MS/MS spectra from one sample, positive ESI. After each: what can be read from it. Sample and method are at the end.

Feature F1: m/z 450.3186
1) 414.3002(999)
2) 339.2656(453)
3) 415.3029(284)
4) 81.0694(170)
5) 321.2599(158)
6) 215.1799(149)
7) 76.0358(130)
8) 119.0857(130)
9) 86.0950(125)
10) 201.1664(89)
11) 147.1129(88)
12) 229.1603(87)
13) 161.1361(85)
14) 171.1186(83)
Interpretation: Tentatively glycodeoxycholic acid, CC(CCC(=O)NCC(=O)O)C1CCC2C3CCC4CC(O)CCC4(C)C3CC(O)C12C (C26H43NO5, [M+H]+). RT = 3.3 min.
Candidates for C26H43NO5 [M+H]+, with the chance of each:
glycodeoxycholic acid, CC(CCC(=O)NCC(=O)O)C1CCC2C3CCC4CC(O)CCC4(C)C3CC(O)C12C 0.57
none of these 0.43

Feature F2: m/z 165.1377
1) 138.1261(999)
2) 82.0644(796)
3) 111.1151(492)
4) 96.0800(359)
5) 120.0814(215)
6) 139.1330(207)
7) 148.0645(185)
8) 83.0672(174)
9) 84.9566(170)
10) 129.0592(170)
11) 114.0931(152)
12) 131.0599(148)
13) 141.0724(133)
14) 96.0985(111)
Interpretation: Losses from the precursor: HCN to 138.1261. Tentative composition C10H17N2+. This scan alone may not settle the call. RT = 3.3 min.
Candidates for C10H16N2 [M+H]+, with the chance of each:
2,2,5,5-tetramethylhexanedinitrile, CC(C)(C#N)CCC(C)(C)C#N 0.08
2,5-diisocyano-2,5-dimethylhexane, [C-]#[N+]C(C)(C)CCC(C)(C)[N+]#[C-] 0.06
none of these 0.86

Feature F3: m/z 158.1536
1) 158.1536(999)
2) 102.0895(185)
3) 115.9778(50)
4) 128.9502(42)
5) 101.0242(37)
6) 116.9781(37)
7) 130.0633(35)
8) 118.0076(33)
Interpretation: The ion is C9H20NO+. This scan alone may not settle the call. RT = 3.4 min

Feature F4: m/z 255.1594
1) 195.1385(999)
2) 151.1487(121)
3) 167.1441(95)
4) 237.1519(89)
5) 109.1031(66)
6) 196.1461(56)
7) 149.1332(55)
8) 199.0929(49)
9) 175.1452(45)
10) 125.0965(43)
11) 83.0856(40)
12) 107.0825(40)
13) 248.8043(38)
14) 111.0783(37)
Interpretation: Losses from the precursor: C2H4O2 to 195.1385. C14H23O4+; most likely C14H22O4 as [M+H]+. No structure assigned. RT = 3.4 min

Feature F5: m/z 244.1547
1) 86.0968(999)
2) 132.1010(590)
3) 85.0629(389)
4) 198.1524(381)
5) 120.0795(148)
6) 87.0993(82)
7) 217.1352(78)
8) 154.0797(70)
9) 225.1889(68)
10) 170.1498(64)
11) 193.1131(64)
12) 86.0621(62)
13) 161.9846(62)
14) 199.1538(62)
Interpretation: The ion is C12H22NO4+. This scan alone may not settle the call. RT = 3.4 min

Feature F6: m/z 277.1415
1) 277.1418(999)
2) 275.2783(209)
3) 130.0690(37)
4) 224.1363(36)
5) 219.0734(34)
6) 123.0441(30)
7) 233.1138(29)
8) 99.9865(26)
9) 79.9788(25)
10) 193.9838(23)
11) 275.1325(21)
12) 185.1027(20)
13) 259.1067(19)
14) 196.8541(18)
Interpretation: Tentative composition C14H22NaO4+. This ion alone may not settle the call. RT = 3.4 min

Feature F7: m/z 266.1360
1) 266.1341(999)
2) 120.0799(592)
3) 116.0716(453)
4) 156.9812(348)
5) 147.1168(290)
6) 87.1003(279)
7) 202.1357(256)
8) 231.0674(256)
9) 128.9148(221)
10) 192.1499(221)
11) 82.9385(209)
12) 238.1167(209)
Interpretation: The ion is C12H21NNaO4+. This ion alone may not settle the call. RT = 3.4 min

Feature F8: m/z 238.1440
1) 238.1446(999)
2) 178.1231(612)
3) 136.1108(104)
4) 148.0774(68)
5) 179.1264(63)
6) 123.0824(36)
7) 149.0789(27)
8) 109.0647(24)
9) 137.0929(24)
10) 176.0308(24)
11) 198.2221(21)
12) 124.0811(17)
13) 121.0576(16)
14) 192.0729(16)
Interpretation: Losses from the precursor: C2H4O2 to 178.1231. C13H20NO3+; most likely C13H19NO3 as [M+H]+. No structure assigned. This scan alone may not settle the call. RT = 3.4 min

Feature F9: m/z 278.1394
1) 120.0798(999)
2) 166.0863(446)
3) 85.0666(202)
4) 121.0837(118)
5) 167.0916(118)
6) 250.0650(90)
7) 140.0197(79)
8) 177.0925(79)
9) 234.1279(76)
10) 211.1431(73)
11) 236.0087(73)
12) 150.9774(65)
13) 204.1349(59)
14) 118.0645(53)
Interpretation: C15H20NO4+; most likely C15H19NO4 as [M+H]+. No structure assigned. This scan alone may not settle the call. RT = 3.4 min

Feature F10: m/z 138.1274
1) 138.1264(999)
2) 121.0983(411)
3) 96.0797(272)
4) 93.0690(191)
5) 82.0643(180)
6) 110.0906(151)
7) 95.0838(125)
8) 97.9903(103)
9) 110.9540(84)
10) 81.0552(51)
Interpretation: Losses from the precursor: C3H6 to 96.0797, C2H7N to 93.0690, C4H8 to 82.0643. The ion is C9H16N+. This scan alone may not settle the call. RT = 3.5 min

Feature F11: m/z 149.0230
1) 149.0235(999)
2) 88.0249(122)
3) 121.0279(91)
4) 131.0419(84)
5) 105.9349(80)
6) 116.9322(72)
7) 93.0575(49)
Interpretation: Losses from the precursor: CO to 121.0279. Tentative composition C8H5O3+. RT = 3.5 min

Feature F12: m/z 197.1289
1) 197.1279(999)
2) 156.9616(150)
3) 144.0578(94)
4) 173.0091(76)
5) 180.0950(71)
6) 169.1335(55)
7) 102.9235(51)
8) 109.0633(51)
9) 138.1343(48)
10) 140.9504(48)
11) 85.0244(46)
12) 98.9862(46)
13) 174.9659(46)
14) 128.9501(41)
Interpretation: Losses from the precursor: CO to 169.1335. Tentative composition C10H17N2O2+. This scan alone may not settle the call. RT = 3.6 min

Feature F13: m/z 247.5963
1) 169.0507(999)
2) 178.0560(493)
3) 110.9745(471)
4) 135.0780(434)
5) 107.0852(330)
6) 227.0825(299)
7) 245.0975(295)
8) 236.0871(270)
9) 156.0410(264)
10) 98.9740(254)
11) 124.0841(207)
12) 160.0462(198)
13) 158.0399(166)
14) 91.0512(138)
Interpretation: Unassigned. RT = 3.9 min

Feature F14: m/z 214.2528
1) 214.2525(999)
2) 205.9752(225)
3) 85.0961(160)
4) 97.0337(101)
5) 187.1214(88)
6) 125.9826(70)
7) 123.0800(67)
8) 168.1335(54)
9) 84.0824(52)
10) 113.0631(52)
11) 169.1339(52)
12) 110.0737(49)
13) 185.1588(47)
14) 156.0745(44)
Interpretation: The ion is C14H32N+. RT = 4.0 min

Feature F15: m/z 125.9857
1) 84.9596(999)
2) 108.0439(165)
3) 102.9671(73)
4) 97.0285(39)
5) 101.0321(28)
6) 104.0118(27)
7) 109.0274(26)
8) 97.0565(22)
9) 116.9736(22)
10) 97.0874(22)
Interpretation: Reads as calcium adduct ion (CaC3H4NO2+). RT = 4.3 min

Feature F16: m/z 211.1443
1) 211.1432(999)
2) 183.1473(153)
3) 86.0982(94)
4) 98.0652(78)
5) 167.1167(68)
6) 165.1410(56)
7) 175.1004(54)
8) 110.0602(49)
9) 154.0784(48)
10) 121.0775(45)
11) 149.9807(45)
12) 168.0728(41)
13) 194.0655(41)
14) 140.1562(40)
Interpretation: The ion is C11H19N2O2+. RT = 4.3 min

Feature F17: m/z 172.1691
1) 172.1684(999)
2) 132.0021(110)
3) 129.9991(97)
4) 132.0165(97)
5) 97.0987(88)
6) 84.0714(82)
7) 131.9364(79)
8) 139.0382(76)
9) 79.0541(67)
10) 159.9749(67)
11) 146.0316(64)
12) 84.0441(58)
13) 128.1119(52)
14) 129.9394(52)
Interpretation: The ion is C10H22NO+. This scan alone may not settle the call. RT = 4.6 min

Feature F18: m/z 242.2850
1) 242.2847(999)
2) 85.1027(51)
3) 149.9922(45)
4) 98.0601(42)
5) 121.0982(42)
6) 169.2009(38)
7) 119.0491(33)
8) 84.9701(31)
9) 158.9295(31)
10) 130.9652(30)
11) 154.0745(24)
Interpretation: Tentative composition C16H36N+. RT = 4.6 min

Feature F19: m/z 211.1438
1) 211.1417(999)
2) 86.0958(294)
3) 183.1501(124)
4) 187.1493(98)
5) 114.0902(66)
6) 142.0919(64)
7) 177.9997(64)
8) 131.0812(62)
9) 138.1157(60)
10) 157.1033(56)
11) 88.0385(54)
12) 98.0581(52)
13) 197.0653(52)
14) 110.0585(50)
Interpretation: Fragments: 114.0902 C6H12NO+, 86.0958 C5H12N+. The ion is C11H19N2O2+. RT = 4.7 min

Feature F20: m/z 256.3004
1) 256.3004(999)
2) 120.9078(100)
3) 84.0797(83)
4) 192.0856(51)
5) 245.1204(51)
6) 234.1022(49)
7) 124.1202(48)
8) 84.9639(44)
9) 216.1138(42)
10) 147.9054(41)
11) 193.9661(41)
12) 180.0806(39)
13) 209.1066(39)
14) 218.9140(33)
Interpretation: Tentative composition C17H38N+. This scan alone may not settle the call. RT = 4.9 min

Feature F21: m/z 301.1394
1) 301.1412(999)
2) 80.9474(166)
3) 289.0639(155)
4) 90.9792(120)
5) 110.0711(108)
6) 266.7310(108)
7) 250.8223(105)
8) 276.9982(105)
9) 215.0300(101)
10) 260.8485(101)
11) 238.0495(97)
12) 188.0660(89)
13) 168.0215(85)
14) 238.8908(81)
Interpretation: Tentative composition C16H22NaO4+. This scan alone may not settle the call. RT = 5.1 min

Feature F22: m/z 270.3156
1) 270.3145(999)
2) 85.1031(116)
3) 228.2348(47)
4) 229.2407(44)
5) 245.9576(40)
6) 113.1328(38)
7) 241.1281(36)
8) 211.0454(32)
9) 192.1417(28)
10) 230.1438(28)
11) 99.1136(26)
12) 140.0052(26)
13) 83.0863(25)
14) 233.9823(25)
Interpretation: The ion is C18H40N+. RT = 5.3 min

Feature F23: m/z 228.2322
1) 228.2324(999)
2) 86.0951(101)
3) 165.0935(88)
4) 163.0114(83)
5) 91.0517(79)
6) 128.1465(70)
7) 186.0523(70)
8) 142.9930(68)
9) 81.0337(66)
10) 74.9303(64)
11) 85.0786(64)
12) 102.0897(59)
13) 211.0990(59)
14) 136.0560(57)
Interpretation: Tentative composition C14H30NO+. RT = 5.3 min

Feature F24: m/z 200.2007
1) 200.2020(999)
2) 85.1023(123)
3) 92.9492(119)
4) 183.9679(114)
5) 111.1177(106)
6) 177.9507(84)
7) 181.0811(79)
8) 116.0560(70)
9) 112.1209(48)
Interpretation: The ion is C12H26NO+. RT = 5.5 min

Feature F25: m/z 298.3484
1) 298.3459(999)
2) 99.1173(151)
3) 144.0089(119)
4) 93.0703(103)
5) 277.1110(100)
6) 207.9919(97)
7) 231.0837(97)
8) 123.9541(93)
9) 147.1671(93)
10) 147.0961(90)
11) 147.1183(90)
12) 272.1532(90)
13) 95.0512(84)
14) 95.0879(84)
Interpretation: Tentative composition C20H44N+. This scan alone may not settle the call. RT = 5.5 min

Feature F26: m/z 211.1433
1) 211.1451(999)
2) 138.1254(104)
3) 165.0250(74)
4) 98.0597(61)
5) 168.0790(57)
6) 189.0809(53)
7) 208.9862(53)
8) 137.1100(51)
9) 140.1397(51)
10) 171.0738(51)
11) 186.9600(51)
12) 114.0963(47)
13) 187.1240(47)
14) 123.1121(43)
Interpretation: The ion is C11H19N2O2+. This scan alone may not settle the call. RT = 5.6 min

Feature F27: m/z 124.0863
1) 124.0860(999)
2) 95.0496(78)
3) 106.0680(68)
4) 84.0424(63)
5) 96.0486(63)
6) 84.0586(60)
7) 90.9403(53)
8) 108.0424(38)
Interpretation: The ion is C6H10N3+. This scan alone may not settle the call. RT = 5.7 min

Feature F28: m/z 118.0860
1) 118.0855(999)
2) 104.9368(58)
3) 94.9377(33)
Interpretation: Tentative composition C5H12NO2+. RT = 5.7 min

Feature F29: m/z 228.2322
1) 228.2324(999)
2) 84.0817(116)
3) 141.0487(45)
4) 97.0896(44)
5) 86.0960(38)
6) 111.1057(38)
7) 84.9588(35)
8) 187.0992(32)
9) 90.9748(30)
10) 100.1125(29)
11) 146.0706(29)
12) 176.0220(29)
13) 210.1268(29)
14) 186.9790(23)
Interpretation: Tentative composition C14H30NO+. RT = 6.2 min

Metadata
Source given for the study: Homo sapiens
MS platform: maXis
Strain: Staphylococcus lugdunensis M23590
Setting: aerobic
Material: culture supernatant
Medium: reinforced clostridial medium
Method: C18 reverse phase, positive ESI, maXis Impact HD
Extract: SPE, 100% methanol elution
Dataset: HMP cultures full set
